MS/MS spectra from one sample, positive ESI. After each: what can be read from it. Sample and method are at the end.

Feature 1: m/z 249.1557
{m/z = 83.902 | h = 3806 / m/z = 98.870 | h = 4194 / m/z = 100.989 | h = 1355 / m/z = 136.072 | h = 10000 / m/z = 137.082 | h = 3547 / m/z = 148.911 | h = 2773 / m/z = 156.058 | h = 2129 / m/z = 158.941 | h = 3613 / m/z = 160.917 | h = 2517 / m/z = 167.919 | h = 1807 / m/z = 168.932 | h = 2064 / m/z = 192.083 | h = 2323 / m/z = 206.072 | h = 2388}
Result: Ion formula C12H22N2NaO2+; adduct and structure open. A better scan would help confirm this. Much of the strong signal is not assigned to this ion. Retention time: 156 s.

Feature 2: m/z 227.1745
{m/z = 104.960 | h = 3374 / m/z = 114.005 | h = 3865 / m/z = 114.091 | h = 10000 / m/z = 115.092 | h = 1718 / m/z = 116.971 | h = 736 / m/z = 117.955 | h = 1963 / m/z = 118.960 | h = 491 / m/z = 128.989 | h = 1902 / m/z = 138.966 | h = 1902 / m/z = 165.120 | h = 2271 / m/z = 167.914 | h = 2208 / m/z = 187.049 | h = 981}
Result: Ion formula C12H23N2O2+; adduct and structure open. A better scan would help confirm this. Much of the strong signal is not assigned to this ion. Retention time: 156 s.

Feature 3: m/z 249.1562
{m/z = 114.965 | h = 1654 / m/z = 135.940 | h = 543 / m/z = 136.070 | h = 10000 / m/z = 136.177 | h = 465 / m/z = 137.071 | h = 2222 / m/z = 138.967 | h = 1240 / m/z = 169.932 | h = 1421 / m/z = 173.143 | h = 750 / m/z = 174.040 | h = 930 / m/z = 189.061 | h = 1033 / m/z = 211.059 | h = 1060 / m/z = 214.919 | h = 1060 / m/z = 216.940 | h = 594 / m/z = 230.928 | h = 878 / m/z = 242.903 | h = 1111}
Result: Ion formula C12H22N2NaO2+; adduct and structure open. A better scan would help confirm this. Much of the strong signal is not assigned to this ion. Retention time: 161 s.

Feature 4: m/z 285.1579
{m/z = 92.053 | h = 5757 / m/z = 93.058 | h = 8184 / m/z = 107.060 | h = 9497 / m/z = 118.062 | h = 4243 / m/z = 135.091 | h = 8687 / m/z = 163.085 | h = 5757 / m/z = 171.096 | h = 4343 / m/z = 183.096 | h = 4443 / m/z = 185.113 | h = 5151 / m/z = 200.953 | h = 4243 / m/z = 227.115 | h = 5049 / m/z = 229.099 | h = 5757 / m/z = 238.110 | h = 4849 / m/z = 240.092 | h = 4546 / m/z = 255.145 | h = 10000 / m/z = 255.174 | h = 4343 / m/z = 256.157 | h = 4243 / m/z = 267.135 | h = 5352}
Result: Ion formula C17H21N2O2+; adduct and structure open. Retention time: 166 s.

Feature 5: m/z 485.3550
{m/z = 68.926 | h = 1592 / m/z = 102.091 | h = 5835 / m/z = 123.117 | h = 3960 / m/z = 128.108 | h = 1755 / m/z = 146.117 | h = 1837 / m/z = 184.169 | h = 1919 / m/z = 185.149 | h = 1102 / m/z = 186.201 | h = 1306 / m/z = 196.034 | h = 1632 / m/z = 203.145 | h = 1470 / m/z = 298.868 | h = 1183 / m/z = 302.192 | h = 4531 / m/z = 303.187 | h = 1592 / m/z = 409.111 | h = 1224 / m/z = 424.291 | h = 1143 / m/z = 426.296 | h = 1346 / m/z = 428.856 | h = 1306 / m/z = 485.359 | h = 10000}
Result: Tentatively CC1(C)CC(OC(=O)CCC(=O)OC2CC(C)(C)N(CCO)C(C)(C)C2)CC(C)(C)N1CCO (C26H48N2O6, [M+H]+). A better scan would help confirm this. Confidence 0.52. Retention time: 170 s.
Possible structures for C26H48N2O6 [M+H]+ (probability): CC1(C)CC(OC(=O)CCC(=O)OC2CC(C)(C)N(CCO)C(C)(C)C2)CC(C)(C)N1CCO 52%; CCON1C(C)(C)CC(OC(=O)CCC(=O)OC2CC(C)(C)N(OCC)C(C)(C)C2)CC1(C)C 3%; not listed 45%

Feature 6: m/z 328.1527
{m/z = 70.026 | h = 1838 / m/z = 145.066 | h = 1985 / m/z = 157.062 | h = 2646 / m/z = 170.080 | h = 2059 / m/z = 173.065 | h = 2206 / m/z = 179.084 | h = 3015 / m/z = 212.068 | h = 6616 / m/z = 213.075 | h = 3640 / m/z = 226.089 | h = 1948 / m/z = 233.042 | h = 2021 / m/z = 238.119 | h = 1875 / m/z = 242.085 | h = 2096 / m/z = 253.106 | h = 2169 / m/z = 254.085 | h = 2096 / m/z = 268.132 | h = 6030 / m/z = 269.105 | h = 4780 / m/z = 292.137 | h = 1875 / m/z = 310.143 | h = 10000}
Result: Tentatively Naloxone, C=CCN1CCC23c4c5ccc(O)c4OC2C(=O)CCC3(O)C1C5 (C19H21NO4, [M+H]+). Likely class: Phenanthrenes and derivatives. Confidence 0.61. Retention time: 173 s.
Possible structures for C19H21NO4 [M+H]+ (probability): Naloxone, C=CCN1CCC23c4c5ccc(O)c4OC2C(=O)CCC3(O)C1C5 61%; not listed 39%

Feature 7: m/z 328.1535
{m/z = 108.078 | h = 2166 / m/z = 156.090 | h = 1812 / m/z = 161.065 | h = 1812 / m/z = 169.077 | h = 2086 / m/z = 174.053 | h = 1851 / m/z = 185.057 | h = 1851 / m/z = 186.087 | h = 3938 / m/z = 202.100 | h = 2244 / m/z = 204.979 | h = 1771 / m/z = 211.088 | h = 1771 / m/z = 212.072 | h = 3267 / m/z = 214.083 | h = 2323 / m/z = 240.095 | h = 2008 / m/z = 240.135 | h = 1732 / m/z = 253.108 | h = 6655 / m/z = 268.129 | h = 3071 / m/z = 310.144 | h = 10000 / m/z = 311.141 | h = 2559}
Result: Tentatively Naloxone, C=CCN1CCC23c4c5ccc(O)c4OC2C(=O)CCC3(O)C1C5 (C19H21NO4, [M+H]+). Much of the strong signal is not assigned to this ion. Retention time: 174 s.

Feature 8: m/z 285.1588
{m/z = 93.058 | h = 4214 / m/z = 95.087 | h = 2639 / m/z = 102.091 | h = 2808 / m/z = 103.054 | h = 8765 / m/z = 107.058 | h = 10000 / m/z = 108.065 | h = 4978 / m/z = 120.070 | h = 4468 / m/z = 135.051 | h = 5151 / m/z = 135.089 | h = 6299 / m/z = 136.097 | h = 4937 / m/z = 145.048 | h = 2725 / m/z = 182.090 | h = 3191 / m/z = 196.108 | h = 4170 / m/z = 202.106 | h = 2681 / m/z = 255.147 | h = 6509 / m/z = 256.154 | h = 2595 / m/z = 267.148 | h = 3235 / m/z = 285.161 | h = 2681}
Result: tropicamide, CCN(Cc1ccncc1)C(=O)C(CO)c1ccccc1; C17H20N2O2, [M+H]+. No standard was run. Much of the strong signal is not assigned to this ion. Retention time: 177 s.

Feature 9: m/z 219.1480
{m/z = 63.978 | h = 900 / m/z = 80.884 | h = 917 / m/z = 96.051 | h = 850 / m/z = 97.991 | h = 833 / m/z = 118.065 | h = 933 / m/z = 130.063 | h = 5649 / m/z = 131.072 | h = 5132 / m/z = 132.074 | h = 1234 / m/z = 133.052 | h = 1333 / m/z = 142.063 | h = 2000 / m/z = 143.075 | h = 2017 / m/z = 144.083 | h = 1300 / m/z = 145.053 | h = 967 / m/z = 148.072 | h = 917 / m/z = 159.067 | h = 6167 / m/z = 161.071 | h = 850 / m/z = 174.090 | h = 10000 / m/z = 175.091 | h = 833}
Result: C13H19N2O+; most likely C13H18N2O as [M+H]+. No structure assigned. Confidence 0.74. Retention time: 181 s.

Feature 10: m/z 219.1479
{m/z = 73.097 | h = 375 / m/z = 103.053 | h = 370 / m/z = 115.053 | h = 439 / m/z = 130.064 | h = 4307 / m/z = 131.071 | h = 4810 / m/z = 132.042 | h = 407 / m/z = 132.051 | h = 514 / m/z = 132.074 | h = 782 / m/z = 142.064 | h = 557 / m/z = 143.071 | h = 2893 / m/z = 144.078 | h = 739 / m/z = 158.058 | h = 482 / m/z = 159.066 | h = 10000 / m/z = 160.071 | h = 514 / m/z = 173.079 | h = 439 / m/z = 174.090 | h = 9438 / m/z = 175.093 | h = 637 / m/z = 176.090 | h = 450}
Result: C13H19N2O+; most likely C13H18N2O as [M+H]+. No structure assigned. Confidence 0.76. Retention time: 183 s.

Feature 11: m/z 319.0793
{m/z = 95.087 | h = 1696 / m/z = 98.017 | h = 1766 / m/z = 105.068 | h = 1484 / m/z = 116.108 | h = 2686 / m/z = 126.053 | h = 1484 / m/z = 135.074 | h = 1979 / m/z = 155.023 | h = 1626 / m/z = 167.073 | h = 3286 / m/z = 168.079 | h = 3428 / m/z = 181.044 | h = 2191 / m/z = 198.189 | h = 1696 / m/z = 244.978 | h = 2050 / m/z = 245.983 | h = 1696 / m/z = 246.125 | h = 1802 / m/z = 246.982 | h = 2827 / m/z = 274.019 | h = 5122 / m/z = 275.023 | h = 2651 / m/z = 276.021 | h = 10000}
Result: Ion formula probably C16H20BrN2+. Much of the strong signal is not assigned to this ion. Retention time: 185 s.

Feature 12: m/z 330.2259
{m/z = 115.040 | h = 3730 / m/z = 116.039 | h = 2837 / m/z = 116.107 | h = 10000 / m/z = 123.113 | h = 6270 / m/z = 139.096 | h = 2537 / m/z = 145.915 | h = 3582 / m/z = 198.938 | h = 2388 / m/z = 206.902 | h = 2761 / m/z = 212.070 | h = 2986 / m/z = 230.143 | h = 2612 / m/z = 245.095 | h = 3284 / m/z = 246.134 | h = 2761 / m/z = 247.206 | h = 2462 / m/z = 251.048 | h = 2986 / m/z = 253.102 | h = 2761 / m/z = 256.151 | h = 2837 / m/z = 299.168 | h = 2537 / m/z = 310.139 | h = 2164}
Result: Ion formula C17H32NO5+; adduct and structure open. A better scan would help confirm this. Much of the strong signal is not assigned to this ion. Retention time: 186 s.

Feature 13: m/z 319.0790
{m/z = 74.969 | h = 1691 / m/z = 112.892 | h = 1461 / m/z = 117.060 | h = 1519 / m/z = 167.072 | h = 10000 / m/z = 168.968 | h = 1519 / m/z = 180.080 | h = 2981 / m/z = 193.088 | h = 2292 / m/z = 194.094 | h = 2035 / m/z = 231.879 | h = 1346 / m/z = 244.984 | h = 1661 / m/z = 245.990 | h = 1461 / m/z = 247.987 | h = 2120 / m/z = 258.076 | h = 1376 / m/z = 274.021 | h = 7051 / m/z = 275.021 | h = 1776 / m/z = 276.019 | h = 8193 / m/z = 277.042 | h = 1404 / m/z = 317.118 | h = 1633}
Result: Tentatively Brompheniramine, CN(C)CCC(c1ccc(Br)cc1)c1ccccn1 (C16H19BrN2, [M+H]+). Much of the strong signal is not assigned to this ion. Retention time: 187 s.

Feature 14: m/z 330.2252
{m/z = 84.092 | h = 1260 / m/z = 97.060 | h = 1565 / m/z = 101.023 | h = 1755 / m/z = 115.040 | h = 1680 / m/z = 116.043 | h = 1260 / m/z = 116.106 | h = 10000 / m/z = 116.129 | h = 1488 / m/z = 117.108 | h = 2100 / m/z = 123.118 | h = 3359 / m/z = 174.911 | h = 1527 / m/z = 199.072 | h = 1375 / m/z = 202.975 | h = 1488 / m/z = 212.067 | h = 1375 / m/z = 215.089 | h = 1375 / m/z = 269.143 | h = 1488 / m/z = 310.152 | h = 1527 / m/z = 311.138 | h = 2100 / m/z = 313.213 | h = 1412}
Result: Ion formula C17H32NO5+; adduct and structure open. A better scan would help confirm this. Much of the strong signal is not assigned to this ion. Retention time: 188 s.

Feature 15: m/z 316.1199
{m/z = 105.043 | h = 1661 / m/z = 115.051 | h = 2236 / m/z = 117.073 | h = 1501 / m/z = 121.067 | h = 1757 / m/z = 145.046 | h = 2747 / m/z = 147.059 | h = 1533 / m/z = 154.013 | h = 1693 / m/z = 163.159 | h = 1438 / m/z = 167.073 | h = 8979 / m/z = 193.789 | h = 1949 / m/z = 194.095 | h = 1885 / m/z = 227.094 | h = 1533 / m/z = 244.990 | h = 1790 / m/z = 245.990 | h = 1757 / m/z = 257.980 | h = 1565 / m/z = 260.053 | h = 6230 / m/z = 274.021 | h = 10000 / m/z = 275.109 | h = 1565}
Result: Ion formula probably C17H19ClN3O+. A better scan would help confirm this. Much of the strong signal is not assigned to this ion. Retention time: 191 s.

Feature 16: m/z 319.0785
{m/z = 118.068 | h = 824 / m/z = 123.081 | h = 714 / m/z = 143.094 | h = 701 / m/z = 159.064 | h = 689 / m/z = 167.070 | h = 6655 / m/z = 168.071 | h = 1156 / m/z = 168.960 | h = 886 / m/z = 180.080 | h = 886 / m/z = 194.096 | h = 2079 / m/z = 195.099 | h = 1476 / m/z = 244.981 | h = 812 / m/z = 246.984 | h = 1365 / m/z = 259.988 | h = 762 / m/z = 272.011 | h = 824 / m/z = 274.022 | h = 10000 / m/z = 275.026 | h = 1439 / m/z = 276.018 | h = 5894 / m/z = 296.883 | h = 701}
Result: Tentatively Brompheniramine, CN(C)CCC(c1ccc(Br)cc1)c1ccccn1 (C16H19BrN2, [M+H]+). Much of the strong signal is not assigned to this ion. Retention time: 192 s.

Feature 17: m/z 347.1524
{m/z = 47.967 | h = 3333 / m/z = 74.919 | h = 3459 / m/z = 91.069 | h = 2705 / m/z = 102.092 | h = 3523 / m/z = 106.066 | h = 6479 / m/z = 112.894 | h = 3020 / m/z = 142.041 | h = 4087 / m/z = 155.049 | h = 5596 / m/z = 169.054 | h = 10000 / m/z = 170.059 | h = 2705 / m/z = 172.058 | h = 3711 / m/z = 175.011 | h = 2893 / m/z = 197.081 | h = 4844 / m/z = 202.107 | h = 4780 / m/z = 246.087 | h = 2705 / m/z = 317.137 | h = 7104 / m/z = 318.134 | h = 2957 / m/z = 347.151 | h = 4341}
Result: Ion formula probably C20H21FN2NaO+. This ion alone may not settle the call. Retention time: 196 s.

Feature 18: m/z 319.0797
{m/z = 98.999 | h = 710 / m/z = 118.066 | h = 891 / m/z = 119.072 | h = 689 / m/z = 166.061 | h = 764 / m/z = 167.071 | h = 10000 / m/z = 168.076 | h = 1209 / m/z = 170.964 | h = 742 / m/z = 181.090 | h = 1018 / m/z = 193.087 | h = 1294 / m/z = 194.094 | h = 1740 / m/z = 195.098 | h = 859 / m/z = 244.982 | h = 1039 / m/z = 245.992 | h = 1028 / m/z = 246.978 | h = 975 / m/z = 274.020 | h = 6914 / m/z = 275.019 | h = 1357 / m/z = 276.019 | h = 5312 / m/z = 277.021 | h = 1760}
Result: Tentatively Brompheniramine, CN(C)CCC(c1ccc(Br)cc1)c1ccccn1 or a related isomer (C16H19BrN2, [M+H]+). Confidence 0.66. Retention time: 197 s.

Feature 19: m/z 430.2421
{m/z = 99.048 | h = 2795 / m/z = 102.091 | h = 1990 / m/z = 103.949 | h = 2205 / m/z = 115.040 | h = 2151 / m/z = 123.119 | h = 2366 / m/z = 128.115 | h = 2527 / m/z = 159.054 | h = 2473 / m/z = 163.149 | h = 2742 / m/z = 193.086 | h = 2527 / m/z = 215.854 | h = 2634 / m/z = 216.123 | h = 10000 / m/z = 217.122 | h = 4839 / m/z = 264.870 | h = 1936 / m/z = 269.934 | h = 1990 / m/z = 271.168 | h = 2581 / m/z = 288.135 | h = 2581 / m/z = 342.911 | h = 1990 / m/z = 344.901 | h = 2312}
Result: [M+H]+ of C21H35NO8, probably COC(=O)CCC(=O)OCCN1C(C)(C)CC(OC(=O)CCC(=O)OC)CC1(C)C. A better scan would help confirm this. Confidence 0.71. Retention time: 208 s.
Possible structures for C21H35NO8 [M+H]+ (probability): COC(=O)CCC(=O)OCCN1C(C)(C)CC(OC(=O)CCC(=O)OC)CC1(C)C 71%; not listed 29%

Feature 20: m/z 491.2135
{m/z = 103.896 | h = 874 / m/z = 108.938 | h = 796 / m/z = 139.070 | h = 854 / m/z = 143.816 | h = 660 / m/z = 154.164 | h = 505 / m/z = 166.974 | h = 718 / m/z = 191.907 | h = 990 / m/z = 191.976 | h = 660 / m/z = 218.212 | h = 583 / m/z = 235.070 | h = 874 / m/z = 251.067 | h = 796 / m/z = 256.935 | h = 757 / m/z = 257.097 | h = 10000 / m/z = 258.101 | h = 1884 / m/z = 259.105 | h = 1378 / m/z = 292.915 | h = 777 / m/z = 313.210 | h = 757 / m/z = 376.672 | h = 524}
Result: [2M+Na]+ of C11H14N4O2, probably epirizole, COc1cc(C)nc(-n2nc(C)cc2OC)n1. This ion alone may not settle the call. Confidence 0.72. Retention time: 218 s.

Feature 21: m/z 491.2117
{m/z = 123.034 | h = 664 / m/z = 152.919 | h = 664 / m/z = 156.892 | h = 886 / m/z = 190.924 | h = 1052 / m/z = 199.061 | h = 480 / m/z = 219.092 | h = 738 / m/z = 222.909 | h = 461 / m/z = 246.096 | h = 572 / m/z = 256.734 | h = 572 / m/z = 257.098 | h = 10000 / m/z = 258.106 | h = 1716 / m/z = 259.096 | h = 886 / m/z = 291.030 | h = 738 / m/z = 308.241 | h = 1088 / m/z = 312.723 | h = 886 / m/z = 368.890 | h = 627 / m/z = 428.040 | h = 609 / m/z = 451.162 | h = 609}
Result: [2M+Na]+ of C11H14N4O2, probably epirizole, COc1cc(C)nc(-n2nc(C)cc2OC)n1. This ion alone may not settle the call. Confidence 0.76. Retention time: 221 s.

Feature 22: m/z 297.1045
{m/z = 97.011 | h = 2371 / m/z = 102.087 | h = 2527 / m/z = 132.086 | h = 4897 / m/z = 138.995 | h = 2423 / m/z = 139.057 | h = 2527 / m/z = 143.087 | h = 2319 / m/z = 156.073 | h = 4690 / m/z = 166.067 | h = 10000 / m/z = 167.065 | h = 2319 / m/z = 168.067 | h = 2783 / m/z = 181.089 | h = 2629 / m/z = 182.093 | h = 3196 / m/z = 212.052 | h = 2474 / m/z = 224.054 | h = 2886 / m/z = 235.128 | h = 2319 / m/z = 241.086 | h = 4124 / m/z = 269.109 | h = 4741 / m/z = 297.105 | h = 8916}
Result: [M+H]+ of C17H16N2OS, probably Bentazepam, O=C1CN=C(c2ccccc2)c2c(sc3c2CCCC3)N1. Confidence 0.79. Retention time: 221 s.
Possible structures for C17H16N2OS [M+H]+ (probability): Bentazepam, O=C1CN=C(c2ccccc2)c2c(sc3c2CCCC3)N1 79%; CN1C(=O)CN=C(c2ccccc2)c2c1sc1c2CCC1 6%; not listed 15%

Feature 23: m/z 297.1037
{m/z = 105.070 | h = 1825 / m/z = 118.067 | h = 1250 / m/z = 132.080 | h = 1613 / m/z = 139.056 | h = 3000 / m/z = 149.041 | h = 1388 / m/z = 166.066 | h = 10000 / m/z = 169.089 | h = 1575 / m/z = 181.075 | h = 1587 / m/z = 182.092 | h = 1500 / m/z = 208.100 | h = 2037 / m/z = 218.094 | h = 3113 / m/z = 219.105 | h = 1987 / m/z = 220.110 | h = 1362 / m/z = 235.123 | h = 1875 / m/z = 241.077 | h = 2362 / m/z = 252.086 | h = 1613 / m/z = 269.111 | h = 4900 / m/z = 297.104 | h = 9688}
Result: [M+H]+ of C17H16N2OS, probably Bentazepam, O=C1CN=C(c2ccccc2)c2c(sc3c2CCCC3)N1. Confidence 0.77. Retention time: 225 s.
Possible structures for C17H16N2OS [M+H]+ (probability): Bentazepam, O=C1CN=C(c2ccccc2)c2c(sc3c2CCCC3)N1 77%; CN1C(=O)CN=C(c2ccccc2)c2c1sc1c2CCC1 4%; not listed 19%

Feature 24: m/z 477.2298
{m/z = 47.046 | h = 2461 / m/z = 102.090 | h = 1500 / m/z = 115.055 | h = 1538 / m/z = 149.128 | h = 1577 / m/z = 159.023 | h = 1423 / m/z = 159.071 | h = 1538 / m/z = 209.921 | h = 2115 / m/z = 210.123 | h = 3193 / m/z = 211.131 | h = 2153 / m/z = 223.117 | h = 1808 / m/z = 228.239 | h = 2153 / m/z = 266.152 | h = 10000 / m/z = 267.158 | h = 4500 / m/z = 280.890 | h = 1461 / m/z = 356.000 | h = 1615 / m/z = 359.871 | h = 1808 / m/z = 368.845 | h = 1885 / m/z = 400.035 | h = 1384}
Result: Tentatively Loperamide, CN(C)C(=O)C(CCN1CCC(O)(c2ccc(Cl)cc2)CC1)(c1ccccc1)c1ccccc1 (C29H33ClN2O2, [M+H]+). Much of the strong signal is not assigned to this ion. Retention time: 234 s.

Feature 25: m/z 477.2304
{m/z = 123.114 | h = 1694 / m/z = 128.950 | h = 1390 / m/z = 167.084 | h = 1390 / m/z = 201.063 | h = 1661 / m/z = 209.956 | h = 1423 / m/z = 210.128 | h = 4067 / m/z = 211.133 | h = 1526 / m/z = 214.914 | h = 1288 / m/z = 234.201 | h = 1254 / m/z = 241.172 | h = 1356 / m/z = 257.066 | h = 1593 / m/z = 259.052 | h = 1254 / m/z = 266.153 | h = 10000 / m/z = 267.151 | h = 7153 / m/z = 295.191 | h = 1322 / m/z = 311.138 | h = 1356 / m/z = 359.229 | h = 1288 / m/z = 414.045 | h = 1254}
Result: Tentatively Loperamide, CN(C)C(=O)C(CCN1CCC(O)(c2ccc(Cl)cc2)CC1)(c1ccccc1)c1ccccc1 (C29H33ClN2O2, [M+H]+). Confidence 0.61. Retention time: 238 s.
Possible structures for C29H33ClN2O2 [M+H]+ (probability): Loperamide, CN(C)C(=O)C(CCN1CCC(O)(c2ccc(Cl)cc2)CC1)(c1ccccc1)c1ccccc1 61%; not listed 39%

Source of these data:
Acquired on: maXis
Preparation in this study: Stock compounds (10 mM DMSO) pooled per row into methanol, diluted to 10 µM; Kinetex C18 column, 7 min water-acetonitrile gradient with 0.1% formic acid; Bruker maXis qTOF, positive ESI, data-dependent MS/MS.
This injection: extract: methanol; dose: 10 µM; run type: standard
Project: NIH Pharmacologically Active Library
